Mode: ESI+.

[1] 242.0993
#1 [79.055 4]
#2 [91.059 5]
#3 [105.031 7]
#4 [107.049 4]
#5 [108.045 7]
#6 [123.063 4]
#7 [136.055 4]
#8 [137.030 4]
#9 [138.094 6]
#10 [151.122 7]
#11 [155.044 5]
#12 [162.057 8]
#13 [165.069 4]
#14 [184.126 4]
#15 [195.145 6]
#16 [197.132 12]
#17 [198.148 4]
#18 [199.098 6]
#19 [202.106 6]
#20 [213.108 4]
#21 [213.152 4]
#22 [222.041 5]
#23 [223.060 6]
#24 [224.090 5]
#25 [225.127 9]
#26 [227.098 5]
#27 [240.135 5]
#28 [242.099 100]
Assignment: Ion formula C9H17NNaO5+; adduct and structure open. Another ion of the same compound would help confirm this. RT 34 s.

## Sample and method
Organism: Homo sapiens
Mass spectrometer: maXis
Material: feces
Data set: Danone fermentation study
Tags: fecal, fermentation, fermented foods
